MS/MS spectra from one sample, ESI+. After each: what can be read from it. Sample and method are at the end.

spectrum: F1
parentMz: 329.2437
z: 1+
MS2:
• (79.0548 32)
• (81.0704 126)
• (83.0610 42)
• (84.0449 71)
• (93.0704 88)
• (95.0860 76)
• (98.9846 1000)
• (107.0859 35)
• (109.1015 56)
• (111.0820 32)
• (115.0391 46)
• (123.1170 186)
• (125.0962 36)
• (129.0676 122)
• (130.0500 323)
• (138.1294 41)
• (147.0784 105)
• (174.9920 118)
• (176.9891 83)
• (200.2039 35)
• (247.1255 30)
Ion C17H33N2O4+, likely [M+H]+ of C17H32N2O4; structure open. Much of the strong signal is not assigned to this ion. Eluted at 4.7 min.

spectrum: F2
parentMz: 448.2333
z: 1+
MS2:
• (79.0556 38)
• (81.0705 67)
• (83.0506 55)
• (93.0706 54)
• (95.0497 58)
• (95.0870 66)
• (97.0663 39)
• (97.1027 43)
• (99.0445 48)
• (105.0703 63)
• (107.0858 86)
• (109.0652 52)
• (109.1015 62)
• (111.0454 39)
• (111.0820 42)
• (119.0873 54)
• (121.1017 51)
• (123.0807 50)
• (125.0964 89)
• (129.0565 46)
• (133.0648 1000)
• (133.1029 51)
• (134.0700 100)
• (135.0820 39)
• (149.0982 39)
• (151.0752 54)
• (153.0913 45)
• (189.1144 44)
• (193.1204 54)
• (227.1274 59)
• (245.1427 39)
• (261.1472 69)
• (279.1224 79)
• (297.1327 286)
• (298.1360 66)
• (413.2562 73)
Ion C24H34NO7+, likely [M+NH4]+ of C24H30O7; structure open. Eluted at 4.7 min.
Assigned peaks: 297.1327 = C15H21O6+; 279.1224 = C15H19O5+; 227.1274 = C12H19O4+; 153.0913 = C9H13O2+; 151.0752 = C9H11O2+; 133.0648 = C9H9O+; 125.0964 = C8H13O+; 123.0807 = C8H11O+; 121.1017 = C9H13+; 109.1015 = C8H13+; 109.0652 = C7H9O+; 107.0858 = C8H11+; 105.0703 = C8H9+; 99.0445 = C5H7O2+; 95.0497 = C6H7O+; 93.0706 = C7H9+; 81.0705 = C6H9+

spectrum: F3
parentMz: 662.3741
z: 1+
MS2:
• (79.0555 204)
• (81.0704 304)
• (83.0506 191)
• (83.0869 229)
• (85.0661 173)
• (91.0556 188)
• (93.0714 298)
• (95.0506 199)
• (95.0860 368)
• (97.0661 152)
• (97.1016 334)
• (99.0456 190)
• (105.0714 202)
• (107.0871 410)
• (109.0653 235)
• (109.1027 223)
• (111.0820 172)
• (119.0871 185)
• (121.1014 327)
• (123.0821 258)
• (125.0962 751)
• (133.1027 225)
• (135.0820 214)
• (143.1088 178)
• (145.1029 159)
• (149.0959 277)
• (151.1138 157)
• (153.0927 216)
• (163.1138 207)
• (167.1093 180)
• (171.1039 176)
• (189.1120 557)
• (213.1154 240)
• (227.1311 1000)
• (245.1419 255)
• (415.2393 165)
Ion formula probably C32H56NO13+. A better scan would help confirm this. Eluted at 4.7 min.

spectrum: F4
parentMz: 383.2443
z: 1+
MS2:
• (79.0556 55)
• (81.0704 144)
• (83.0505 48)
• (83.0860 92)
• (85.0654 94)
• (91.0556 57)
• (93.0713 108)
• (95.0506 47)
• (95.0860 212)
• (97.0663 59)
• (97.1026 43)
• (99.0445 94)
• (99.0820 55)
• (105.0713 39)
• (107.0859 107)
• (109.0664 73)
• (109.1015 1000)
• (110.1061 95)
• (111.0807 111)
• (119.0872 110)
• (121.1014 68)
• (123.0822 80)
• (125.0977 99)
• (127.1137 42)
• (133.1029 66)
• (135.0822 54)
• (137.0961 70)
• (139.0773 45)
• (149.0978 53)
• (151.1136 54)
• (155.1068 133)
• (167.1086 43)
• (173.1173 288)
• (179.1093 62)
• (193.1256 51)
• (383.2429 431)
Ion formula probably C21H35O6+. Eluted at 4.7 min.
Assigned peaks: 383.2429 = C21H35O6+ (precursor); 173.1173 = C9H17O3+; 155.1068 = C9H15O2+; 137.0961 = C9H13O+; 121.1014 = C9H13+; 111.0807 = C7H11O+; 109.1015 = C8H13+; 107.0859 = C8H11+; 99.0445 = C5H7O2+; 95.0860 = C7H11+; 85.0654 = C5H9O+; 83.0860 = C6H11+; 81.0704 = C6H9+

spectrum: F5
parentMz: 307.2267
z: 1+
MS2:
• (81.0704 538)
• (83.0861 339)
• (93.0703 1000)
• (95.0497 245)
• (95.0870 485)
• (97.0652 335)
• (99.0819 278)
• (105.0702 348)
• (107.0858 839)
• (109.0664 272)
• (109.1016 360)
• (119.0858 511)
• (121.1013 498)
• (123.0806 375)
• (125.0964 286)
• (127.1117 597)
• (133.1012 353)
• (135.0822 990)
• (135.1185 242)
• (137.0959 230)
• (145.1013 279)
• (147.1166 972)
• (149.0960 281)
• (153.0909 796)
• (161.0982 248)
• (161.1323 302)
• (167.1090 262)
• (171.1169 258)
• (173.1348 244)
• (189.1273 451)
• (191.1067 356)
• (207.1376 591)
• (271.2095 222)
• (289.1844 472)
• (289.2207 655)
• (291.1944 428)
Ion C19H31O3+, likely [M+H]+ of C19H30O3; structure open. Eluted at 4.7 min.
Assigned peaks: 291.1944 = C18H27O3+ (loss of CH4); 207.1376 = C13H19O2+; 191.1067 = C12H15O2+; 189.1273 = C13H17O+; 161.1323 = C12H17+; 153.0909 = C9H13O2+; 149.0960 = C10H13O+; 147.1166 = C11H15+; 145.1013 = C11H13+; 137.0959 = C9H13O+; 133.1012 = C10H13+; 127.1117 = C8H15O+; 125.0964 = C8H13O+; 123.0806 = C8H11O+; 121.1013 = C9H13+; 119.0858 = C9H11+; 109.1016 = C8H13+; 107.0858 = C8H11+; 105.0702 = C8H9+; 97.0652 = C6H9O+; 95.0497 = C6H7O+; 93.0703 = C7H9+; 83.0861 = C6H11+; 81.0704 = C6H9+

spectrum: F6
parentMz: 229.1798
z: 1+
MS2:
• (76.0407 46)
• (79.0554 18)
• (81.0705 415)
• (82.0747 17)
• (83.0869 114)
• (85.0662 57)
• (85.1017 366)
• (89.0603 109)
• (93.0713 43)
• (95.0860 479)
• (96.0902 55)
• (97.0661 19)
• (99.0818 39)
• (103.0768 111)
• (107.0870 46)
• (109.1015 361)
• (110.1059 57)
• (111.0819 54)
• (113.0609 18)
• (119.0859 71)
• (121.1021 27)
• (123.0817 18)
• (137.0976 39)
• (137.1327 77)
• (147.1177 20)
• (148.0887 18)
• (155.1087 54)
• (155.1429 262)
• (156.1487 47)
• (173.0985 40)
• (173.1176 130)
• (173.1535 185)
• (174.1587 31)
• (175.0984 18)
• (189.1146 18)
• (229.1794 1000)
Probably MG 10:0, C13H26O4, as [M+H-H2O]+. Eluted at 4.7 min.
Assigned peaks: 229.1794 = C13H25O3+ (precursor); 173.1535 = C10H21O2+ (loss of C3H4O); 173.1176 = C9H17O3+ (loss of C4H8); 155.1429 = C10H19O+ (loss of C3H6O2); 147.1177 = C11H15+ (loss of C2H10O3); 137.1327 = C10H17+ (loss of C3H8O3); 121.1021 = C9H13+; 119.0859 = C9H11+; 109.1015 = C8H13+; 95.0860 = C7H11+; 85.1017 = C6H13+; 81.0705 = C6H9+

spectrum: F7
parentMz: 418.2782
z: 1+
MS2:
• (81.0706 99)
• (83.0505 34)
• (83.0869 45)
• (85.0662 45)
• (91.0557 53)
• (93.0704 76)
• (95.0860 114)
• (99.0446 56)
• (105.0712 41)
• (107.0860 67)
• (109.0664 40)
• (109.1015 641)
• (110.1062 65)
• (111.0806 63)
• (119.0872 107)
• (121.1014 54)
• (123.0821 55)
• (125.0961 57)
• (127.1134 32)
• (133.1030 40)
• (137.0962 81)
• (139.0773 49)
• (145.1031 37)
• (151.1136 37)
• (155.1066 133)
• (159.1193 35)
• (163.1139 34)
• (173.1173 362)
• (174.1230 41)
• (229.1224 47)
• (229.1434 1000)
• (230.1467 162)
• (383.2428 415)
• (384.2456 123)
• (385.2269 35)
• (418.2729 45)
Ion formula probably C21H40NO7+. Eluted at 4.7 min.
Assigned peaks: 383.2428 = C21H35O6+ (loss of H2O + NH3); 229.1434 = C12H21O4+; 229.1224 = C15H17O2+; 173.1173 = C9H17O3+; 155.1066 = C9H15O2+; 137.0962 = C9H13O+; 125.0961 = C8H13O+; 121.1014 = C9H13+; 111.0806 = C7H11O+; 109.1015 = C8H13+; 107.0860 = C8H11+; 99.0446 = C5H7O2+; 95.0860 = C7H11+; 93.0704 = C7H9+; 81.0706 = C6H9+

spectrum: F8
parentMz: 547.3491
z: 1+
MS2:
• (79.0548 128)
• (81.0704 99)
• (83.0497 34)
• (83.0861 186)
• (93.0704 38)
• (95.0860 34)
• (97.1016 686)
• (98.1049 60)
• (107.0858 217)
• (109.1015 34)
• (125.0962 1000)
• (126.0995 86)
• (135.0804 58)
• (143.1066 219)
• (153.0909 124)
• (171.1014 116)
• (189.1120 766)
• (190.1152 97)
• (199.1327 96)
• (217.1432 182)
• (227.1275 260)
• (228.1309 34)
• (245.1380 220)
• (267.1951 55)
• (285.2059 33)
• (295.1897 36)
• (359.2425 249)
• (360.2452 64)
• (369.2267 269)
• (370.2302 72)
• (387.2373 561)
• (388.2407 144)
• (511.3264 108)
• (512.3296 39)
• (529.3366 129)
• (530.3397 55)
Ion C28H51O10+, likely [M+H]+ of C28H50O10; structure open. Eluted at 4.7 min.
Assigned peaks: 529.3366 = C28H49O9+ (loss of H2O); 511.3264 = C28H47O8+ (loss of 2 H2O); 387.2373 = C20H35O7+; 369.2267 = C20H33O6+; 359.2425 = C19H35O6+; 267.1951 = C16H27O3+; 245.1380 = C12H21O5+; 227.1275 = C12H19O4+; 217.1432 = C11H21O4+; 199.1327 = C11H19O3+; 189.1120 = C9H17O4+; 171.1014 = C9H15O3+; 153.0909 = C9H13O2+; 143.1066 = C8H15O2+; 135.0804 = C9H11O+; 125.0962 = C8H13O+; 107.0858 = C8H11+; 97.1016 = C7H13+; 83.0861 = C6H11+; 81.0704 = C6H9+; 79.0548 = C6H7+

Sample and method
Listed for the study as a whole: Homo sapiens, environmental samples
Mass spectrometer: Orbitrap (Q-Exactive)
Preparation in this study: Swab samples analysed by untargeted LC-MS/MS on a Q-Exactive Orbitrap.
Study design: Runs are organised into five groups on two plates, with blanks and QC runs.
Sample: material: swab
